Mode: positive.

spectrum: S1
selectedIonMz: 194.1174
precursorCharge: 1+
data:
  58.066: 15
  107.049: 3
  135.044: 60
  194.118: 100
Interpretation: [M]+ of C11H16NO2; best candidate, uncertain: (4-carboxyphenyl)methyl-trimethylazanium, C[N+](C)(C)Cc1ccc(C(=O)O)cc1. Confidence 0.58. Eluted at 3.6 min.
Ranked candidates for C11H16NO2 [M]+: (4-carboxyphenyl)methyl-trimethylazanium, C[N+](C)(C)Cc1ccc(C(=O)O)cc1 0.58; (3-carboxyphenyl)methyl-trimethylazanium, C[N+](C)(C)Cc1cccc(C(=O)O)c1 0.06; not listed 0.36
Peak formulas, by exact mass: 58.066 = C3H8N+; 107.049 = C7H7O+ (loss of C4H9NO); 135.044 = C8H7O2+ (loss of C3H9N); 194.118 = C11H16NO2+ (precursor)

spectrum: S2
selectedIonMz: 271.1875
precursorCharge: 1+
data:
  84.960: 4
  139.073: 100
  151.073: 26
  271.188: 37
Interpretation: No confident match or formula. Eluted at 3.2 min.

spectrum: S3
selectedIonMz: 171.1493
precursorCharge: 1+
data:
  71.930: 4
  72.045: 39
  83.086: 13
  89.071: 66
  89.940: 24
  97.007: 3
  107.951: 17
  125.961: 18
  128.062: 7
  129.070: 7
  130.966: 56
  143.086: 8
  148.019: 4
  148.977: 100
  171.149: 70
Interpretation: Tentative composition C9H19N2O+. Much of the strong signal is not assigned to this ion. Eluted at 3.3 min.

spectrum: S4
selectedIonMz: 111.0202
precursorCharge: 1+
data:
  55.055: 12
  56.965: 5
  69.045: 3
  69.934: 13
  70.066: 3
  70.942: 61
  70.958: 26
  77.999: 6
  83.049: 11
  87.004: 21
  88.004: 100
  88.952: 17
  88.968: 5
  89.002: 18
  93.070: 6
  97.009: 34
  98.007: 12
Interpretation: No annotation. Eluted at 3.5 min.

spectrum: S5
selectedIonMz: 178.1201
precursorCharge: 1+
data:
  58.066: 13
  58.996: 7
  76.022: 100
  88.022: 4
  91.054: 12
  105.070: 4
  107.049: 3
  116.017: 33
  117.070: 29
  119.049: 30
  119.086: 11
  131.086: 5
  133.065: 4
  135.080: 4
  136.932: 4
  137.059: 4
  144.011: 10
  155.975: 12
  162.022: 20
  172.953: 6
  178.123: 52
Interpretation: C11H16NO+; most likely C11H15NO as [M+H]+. No structure assigned. Much of the strong signal is not assigned to this ion. Eluted at 3.4 min.

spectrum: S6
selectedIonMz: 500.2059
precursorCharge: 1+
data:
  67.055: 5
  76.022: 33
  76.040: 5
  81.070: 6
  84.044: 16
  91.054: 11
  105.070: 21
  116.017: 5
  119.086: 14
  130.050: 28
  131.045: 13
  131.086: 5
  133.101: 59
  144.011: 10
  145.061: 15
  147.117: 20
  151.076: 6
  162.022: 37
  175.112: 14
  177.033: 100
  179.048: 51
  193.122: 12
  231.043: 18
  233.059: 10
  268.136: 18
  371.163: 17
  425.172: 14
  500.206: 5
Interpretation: Tentative composition C22H34N3O8S+. Confidence 0.56. Eluted at 3.8 min.
Ranked candidates for C22H33N3O8S [M+H]+: CCCC=CC=CC=CC(CC(=O)O)SCC(NC(=O)CCC(N)C(=O)O)C(=O)NCC(=O)O (in silico) 0.11; not listed 0.89
Peak formulas, by exact mass: 67.055 = C5H7+; 76.022 = C2H6NS+; 76.040 = C2H6NO2+; 81.070 = C6H9+; 84.044 = C4H6NO+; 91.054 = C7H7+; 105.070 = C8H9+; 116.017 = C4H6NOS+; 119.086 = C9H11+; 130.050 = C5H8NO3+; 131.045 = C4H7N2O3+; 131.086 = C10H11+; 133.101 = C10H13+; 144.011 = C5H6NO2S+; 145.061 = C5H9N2O3+; 147.117 = C11H15+; 151.076 = C9H11O2+; 162.022 = C5H8NO3S+; 175.112 = C12H15O+; 193.122 = C12H17O2+; 268.136 = C14H22NO2S+; 371.163 = C17H27N2O5S+; 425.172 = C20H29N2O6S+ (loss of C2H5NO2); 500.206 = C22H34N3O8S+ (precursor)

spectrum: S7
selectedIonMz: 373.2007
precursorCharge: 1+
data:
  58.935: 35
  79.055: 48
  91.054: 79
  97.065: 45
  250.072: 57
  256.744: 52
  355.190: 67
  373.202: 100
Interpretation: C22H29O5+; most likely C22H28O5 as [M+H]+. No structure assigned. Confidence 0.70. Eluted at 3.8 min.
Ranked candidates for C22H28O5 [M+H]+: Dihydrocostatolide, CCCc1cc(=O)oc2c3c(c4c(c12)OC(C)(C)CC4)OC(C)C(C)C3O 0.29; CC1CCC2C(CCc3ccccc3)C(=O)OC3OC4(C)CCC1C32OO4 0.11; not listed 0.60
Peak formulas, by exact mass: 79.055 = C6H7+; 91.054 = C7H7+; 97.065 = C6H9O+; 355.190 = C22H27O4+ (loss of H2O); 373.202 = C22H29O5+ (precursor)

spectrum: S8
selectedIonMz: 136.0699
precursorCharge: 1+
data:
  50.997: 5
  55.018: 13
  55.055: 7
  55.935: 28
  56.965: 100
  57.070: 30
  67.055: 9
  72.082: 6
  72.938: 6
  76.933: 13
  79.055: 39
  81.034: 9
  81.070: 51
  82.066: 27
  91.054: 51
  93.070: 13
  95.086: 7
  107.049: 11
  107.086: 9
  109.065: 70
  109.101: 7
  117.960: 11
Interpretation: Unknown. Eluted at 3.4 min.

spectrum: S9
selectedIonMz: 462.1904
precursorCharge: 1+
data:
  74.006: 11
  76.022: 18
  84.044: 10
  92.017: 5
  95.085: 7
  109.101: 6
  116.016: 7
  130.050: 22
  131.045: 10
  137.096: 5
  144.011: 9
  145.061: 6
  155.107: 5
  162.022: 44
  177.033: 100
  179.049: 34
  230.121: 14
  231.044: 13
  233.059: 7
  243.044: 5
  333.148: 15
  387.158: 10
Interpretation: C19H32N3O8S+; most likely C19H31N3O8S as [M+H]+. No structure assigned. Class: Carboxylic acids and derivatives. Confidence 0.87. Eluted at 3.3 min.
Peak formulas, by exact mass: 74.006 = C2H4NS+; 76.022 = C2H6NS+; 84.044 = C4H6NO+; 92.017 = C2H6NOS+; 95.085 = C7H11+; 109.101 = C8H13+; 116.016 = C4H6NOS+; 130.050 = C5H8NO3+; 131.045 = C4H7N2O3+; 137.096 = C9H13O+; 144.011 = C5H6NO2S+; 145.061 = C5H9N2O3+; 155.107 = C9H15O2+; 162.022 = C5H8NO3S+; 230.121 = C11H20NO2S+; 333.148 = C14H25N2O5S+; 387.158 = C17H27N2O6S+ (loss of C2H5NO2)

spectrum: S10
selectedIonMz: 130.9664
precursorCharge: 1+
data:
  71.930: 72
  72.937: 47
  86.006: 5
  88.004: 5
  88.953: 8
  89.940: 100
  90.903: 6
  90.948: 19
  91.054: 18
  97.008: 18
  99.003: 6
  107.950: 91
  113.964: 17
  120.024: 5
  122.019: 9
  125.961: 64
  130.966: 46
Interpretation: Probably not a sample metabolite as such: iron adduct ion, FeC2H5NO2+. Confidence 0.97. Eluted at 3.7 min.

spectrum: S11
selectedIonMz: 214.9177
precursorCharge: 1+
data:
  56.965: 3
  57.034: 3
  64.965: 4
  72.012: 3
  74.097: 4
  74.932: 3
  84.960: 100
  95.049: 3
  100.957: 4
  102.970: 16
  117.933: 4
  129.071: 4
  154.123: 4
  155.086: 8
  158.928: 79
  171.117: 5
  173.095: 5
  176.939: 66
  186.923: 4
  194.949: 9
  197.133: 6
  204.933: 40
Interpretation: Reads as inorganic or metal-containing ion. Confidence 0.80. Eluted at 3.5 min.

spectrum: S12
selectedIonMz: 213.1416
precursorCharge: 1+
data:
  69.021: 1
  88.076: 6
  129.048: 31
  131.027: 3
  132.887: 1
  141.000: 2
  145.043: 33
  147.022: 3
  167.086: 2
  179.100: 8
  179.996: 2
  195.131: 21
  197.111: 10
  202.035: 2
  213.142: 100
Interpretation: Precursor loses H2O to 195.131. Eluted at 3.6 min.

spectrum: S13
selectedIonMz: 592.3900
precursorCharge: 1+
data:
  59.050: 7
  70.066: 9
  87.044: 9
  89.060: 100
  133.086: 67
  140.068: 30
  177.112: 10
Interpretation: C26H58NO13+; most likely C26H54O13 as [M+NH4]+. No structure assigned. Confidence 0.81. Eluted at 3.3 min.
Ranked candidates for C26H54O13 [M+NH4]+: CCOCCOCCOCCOCCOCCOCCOCCOCCOCCOCCOCCOCCO 0.16; OCCOCCOCCOCCOCCOCCCCOCCOCCOCCOCCOCCOCCO 0.09; not listed 0.75
Peak formulas, by exact mass: 59.050 = C3H7O+; 87.044 = C4H7O2+; 89.060 = C4H9O2+; 133.086 = C6H13O3+; 177.112 = C8H17O4+

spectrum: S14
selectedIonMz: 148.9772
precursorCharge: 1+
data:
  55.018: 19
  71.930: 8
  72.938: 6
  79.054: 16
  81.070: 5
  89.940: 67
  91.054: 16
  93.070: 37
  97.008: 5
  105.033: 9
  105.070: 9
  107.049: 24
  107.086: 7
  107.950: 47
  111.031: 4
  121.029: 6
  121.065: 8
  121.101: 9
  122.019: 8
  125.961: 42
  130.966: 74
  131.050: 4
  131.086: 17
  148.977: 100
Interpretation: Probably not a sample metabolite as such: iron adduct ion, FeC2H7NO3+. Confidence 0.97. Eluted at 3.5 min.

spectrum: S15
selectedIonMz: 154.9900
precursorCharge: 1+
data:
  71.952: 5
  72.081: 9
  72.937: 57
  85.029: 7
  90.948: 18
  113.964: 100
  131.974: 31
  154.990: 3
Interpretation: Reads as inorganic or metal-containing ion. Confidence 0.80. Eluted at 3.5 min.

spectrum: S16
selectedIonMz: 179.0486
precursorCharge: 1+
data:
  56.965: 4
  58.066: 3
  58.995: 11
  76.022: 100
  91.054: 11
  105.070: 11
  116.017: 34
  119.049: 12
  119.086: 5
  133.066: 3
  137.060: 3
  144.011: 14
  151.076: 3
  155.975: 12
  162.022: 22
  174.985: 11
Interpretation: C5H11N2O3S+; most likely C5H10N2O3S as [M+H]+. No structure assigned. Confidence 0.88. Eluted at 3.4 min.
Ranked candidates for C5H10N2O3S [M+H]+: Cys-gly, NC(CS)C(=O)NCC(=O)O 0.25; formamidomethyl (2R)-2-amino-3-sulfanylpropanoate, NC(CS)C(=O)OCNC=O 0.04; not listed 0.71
Peak formulas, by exact mass: 58.995 = C2H3S+; 76.022 = C2H6NS+; 116.017 = C4H6NOS+ (loss of CH5NO2); 144.011 = C5H6NO2S+ (loss of H2O + NH3); 162.022 = C5H8NO3S+ (loss of NH3)

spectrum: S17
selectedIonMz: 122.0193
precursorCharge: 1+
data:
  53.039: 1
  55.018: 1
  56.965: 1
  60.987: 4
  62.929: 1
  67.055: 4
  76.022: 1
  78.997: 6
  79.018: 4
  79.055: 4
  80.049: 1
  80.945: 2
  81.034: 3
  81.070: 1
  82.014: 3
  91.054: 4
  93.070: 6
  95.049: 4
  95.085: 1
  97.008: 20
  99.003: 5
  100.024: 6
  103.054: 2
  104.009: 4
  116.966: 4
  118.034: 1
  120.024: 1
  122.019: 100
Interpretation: Probably not a sample metabolite as such: magnesium adduct ion, MgC3H7O2Na+. A better scan would help confirm this. Confidence 0.71. Eluted at 3.3 min.

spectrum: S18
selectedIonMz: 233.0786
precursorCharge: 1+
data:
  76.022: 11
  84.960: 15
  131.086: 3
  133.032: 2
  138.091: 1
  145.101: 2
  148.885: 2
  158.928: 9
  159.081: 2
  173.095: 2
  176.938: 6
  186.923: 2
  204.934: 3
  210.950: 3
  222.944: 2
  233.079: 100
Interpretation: Reads as inorganic or metal-containing ion. A better scan would help confirm this. Confidence 0.78. Eluted at 3.4 min.

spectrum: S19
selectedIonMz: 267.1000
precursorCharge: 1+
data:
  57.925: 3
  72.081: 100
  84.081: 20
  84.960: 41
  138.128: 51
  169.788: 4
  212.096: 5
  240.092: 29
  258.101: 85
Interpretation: By mass alone: 138.128 C9H16N+, 84.081 C5H10N+, 72.081 C4H10N+. Eluted at 3.4 min.

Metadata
Organism or sample type: Mus musculus
Mass spectrometer: Q Exactive
Preparation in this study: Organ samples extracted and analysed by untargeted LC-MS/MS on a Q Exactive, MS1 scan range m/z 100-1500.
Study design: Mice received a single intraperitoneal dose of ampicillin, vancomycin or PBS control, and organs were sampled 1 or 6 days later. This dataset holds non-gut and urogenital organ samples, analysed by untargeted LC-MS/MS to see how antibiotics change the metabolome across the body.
Material: brain
Sex: female
Data set: ABX 3D Mouse Plates 22-28
Accession: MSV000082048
